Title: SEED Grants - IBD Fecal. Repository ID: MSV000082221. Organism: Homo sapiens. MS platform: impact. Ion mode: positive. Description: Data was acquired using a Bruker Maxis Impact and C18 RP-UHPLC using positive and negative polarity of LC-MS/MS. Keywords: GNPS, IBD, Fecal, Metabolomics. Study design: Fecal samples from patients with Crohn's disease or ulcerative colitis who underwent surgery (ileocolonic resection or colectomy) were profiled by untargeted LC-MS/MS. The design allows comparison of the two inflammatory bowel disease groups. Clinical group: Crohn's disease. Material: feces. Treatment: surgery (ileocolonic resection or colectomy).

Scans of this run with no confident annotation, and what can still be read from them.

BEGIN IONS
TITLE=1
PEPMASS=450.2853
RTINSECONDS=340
148.040 44 C8H6NO2+
154.048 51 C7H8NO3+
166.050 29
232.133 706 C14H18NO2+
233.134 84
250.143 999 C14H20NO3+
251.147 150
413.267 57
END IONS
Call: Tentative composition C25H40NO6+. A better scan would help confirm this. (p = 0.80)

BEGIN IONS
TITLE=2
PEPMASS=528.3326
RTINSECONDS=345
135.116 140 C10H15+
136.039 116 C7H6NO2+
147.116 148 C11H15+
149.132 119 C11H17+
159.115 115 C12H15+
161.131 192 C12H17+
177.126 146 C12H17O+
218.079 122 C12H12NO3+
236.091 296 C12H14NO4+
337.252 342 C24H33O+
339.268 213 C24H35O+
355.264 202
490.295 374
491.300 125
492.311 362 C31H42NO4+ (2 H2O lost)
493.313 115
508.306 999
509.309 260
END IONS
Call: C31H46NO6+; most likely C31H45NO6 as [M+H]+. No structure assigned. (p = 0.74).
Chance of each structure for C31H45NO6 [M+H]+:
  CC(CCC(=O)Nc1ccc(O)c(C(=O)O)c1)C1CCC2C3C(O)CC4CC(O)CCC4(C)C3CCC12C: 0.16
  CC(CCC(=O)Nc1ccc(O)c(C(=O)O)c1)C1CCC2C3CC(O)C4CC(O)CCC4(C)C3CCC12C (in silico): 0.03
  none of these: 0.81

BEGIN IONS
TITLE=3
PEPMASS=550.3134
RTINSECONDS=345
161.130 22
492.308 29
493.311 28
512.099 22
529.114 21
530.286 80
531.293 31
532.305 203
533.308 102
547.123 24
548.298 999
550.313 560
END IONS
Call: Ion formula C31H45NNaO6+; adduct and structure open. A better scan would help confirm this.

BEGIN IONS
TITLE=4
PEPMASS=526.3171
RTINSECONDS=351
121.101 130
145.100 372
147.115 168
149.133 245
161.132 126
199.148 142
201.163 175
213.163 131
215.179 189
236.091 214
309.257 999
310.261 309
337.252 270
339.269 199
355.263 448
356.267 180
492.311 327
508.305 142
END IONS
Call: Losses from the precursor: H2O to 508.305. By mass alone: 161.132 C12H17+, 149.133 C11H17+, 145.100 C11H13+, 121.101 C9H13+. No formula scored well. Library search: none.

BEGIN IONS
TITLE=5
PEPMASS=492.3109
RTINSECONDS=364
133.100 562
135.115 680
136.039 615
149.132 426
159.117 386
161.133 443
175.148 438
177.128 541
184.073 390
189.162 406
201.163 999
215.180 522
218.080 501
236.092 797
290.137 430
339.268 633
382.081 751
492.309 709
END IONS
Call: By mass alone: 161.133 C12H17+, 159.117 C12H15+, 149.132 C11H17+, 133.100 C10H13+. No formula scored well. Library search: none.

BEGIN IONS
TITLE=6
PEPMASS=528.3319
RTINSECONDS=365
133.100 147 C10H13+
135.116 183 C10H15+
147.116 189 C11H15+
149.132 215 C11H17+
161.132 207 C12H17+
175.148 271 C13H19+
177.127 273 C12H17O+
189.163 129 C14H21+
201.163 363 C15H21+
215.179 232 C16H23+
218.080 191 C12H12NO3+
236.092 475 C12H14NO4+
321.257 223 C24H33+
330.170 139 C19H24NO4+
339.269 516
340.272 130
492.311 999 C31H42NO4+ (2 H2O lost)
493.315 360
END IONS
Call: [M+H]+ of C31H45NO6; a weak lead is CC(CCC(=O)Nc1ccc(O)c(C(=O)O)c1)C1CCC2C3C(O)CC4CC(O)CCC4(C)C3CCC12C or something close to it. (p = 0.51).
Chance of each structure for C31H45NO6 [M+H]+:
  CC(CCC(=O)Nc1ccc(O)c(C(=O)O)c1)C1CCC2C3C(O)CC4CC(O)CCC4(C)C3CCC12C: 0.38
  none of these: 0.62

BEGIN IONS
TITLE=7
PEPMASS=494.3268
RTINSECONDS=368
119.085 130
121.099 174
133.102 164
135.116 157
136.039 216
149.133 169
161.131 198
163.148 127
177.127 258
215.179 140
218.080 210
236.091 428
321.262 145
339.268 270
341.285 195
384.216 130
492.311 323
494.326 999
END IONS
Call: By mass alone: 163.148 C12H19+, 135.116 C10H15+, 119.085 C9H11+. No formula scored well. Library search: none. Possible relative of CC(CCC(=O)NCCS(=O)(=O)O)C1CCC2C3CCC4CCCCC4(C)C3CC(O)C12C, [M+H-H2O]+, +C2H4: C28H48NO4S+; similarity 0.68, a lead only.

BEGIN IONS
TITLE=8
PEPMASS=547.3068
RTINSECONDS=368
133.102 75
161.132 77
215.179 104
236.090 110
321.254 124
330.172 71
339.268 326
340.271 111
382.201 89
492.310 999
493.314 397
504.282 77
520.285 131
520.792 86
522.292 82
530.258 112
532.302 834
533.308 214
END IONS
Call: By mass alone: 161.132 C12H17+. No formula scored well. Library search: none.

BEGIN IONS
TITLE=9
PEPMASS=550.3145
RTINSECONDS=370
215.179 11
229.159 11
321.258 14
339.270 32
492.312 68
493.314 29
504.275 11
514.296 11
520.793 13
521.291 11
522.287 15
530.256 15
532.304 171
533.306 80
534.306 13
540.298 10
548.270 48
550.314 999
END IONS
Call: Ion formula C31H45NNaO6+; adduct and structure open. A better scan would help confirm this.

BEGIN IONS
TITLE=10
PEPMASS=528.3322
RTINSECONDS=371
135.116 100 C10H15+
147.116 94 C11H15+
149.132 86 C11H17+
154.050 77 C7H8NO3+
161.132 95 C12H17+
201.163 97 C15H21+
211.148 83 C16H19+
215.179 158 C16H23+
218.081 97 C12H12NO3+
229.158 108 C16H21O+
236.091 255 C12H14NO4+
297.257 69 C22H33+
321.258 192 C24H33+
339.268 424 C24H35O+
340.271 122
382.201 76 C23H28NO4+
492.311 999
493.315 358
END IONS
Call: C31H46NO6+; most likely C31H45NO6 as [M+H]+. No structure assigned. Likely class: Steroids and steroid derivatives. (p = 0.98).
Chance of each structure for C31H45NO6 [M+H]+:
  CC(CCC(=O)Nc1ccc(O)c(C(=O)O)c1)C1CCC2C3CCC4CC(O)CCC4(C)C3CC(O)C12C (in silico): 0.18
  CC(CCC(=O)Nc1ccc(O)c(C(=O)O)c1)C1CCC2C3C(O)CC4CC(O)CCC4(C)C3CCC12C: 0.06
  none of these: 0.76

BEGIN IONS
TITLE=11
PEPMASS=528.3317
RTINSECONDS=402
149.127 156
154.047 80
161.129 80
185.131 91 C14H17+
189.160 94
215.178 174 C16H23+
218.081 119 C12H12NO3+
229.197 89
231.172 80
236.091 281 C12H14NO4+
297.257 89 C22H33+
321.256 128 C24H33+
330.173 82
339.268 373 C24H35O+
340.271 145
382.203 113
492.313 999
493.314 360
END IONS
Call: C31H46NO6+; most likely C31H45NO6 as [M+H]+. No structure assigned. Likely class: Steroids and steroid derivatives. (p = 0.96).
Chance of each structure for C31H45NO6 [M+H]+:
  CC(CCC(=O)Nc1ccc(O)c(C(=O)O)c1)C1CCC2C3CCC4CC(O)CCC4(C)C3CC(O)C12C (in silico): 0.18
  CC(CCC(=O)Nc1ccc(O)c(C(=O)O)c1)C1CCC2C3C(O)CC4CC(O)CCC4(C)C3CCC12C: 0.06
  none of these: 0.76

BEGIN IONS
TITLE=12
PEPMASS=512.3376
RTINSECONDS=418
121.101 143 C9H13+
135.116 226 C10H15+
136.039 124 C7H6NO2+
147.115 101
149.132 195 C11H17+
154.050 146 C7H8NO3+
163.147 143 C12H19+
177.127 223 C12H17O+
218.080 117 C12H12NO3+
236.091 290 C12H14NO4+
250.107 97 C13H16NO4+
318.169 116 C18H24NO4+
323.273 305 C24H35+
330.169 108 C19H24NO4+
341.284 408
342.288 121
494.327 999
495.330 386
END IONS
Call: C31H46NO5+; most likely C31H45NO5 as [M+H]+. No structure assigned. (p = 0.98).
Chance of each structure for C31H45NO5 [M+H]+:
  CC(CCC(=O)Nc1ccc(O)c(C(=O)O)c1)C1CCC2C3CCC4CC(O)CCC4(C)C3CCC12C (in silico): 0.20
  CC(CCC(=O)Nc1ccc(O)c(C(=O)O)c1)C1CCC2C3C(O)CC4CCCCC4(C)C3CCC12C: 0.05
  none of these: 0.75

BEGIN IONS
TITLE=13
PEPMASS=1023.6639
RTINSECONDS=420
323.270 33
341.286 138
342.287 31
494.328 999 C34H42N2O+•
495.330 325
496.333 51
512.338 592 C34H44N2O2+•
513.341 172
514.345 37
END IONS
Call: Tentative composition C62H91N2O10+. (p = 0.90)

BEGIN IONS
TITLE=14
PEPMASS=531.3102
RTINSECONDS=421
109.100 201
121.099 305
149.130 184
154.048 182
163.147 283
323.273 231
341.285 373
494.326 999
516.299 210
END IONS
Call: Ion formula C26H47N2O7S+; adduct and structure open. Much of the strong signal is not assigned to this ion.

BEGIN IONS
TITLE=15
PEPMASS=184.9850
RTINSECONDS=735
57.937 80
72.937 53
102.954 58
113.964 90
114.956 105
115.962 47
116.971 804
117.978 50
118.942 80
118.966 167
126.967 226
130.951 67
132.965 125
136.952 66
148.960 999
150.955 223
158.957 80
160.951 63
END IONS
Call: Reads as inorganic or metal-containing ion. (p = 0.80)

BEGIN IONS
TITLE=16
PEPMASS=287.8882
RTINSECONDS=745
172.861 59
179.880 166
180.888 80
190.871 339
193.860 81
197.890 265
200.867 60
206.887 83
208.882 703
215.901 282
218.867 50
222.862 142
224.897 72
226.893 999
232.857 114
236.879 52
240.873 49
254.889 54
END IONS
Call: Reads as inorganic or metal-containing ion. (p = 0.80)

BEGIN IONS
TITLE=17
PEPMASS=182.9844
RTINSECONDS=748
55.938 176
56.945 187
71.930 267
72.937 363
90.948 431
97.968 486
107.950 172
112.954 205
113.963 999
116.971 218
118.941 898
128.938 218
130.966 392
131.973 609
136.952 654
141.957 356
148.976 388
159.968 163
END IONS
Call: Reads as inorganic or metal-containing ion. (p = 0.80)

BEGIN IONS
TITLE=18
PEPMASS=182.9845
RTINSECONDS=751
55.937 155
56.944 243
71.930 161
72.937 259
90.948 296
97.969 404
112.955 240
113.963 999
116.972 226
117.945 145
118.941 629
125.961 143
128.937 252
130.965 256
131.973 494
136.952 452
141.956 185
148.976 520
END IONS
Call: Reads as inorganic or metal-containing ion. (p = 0.80)
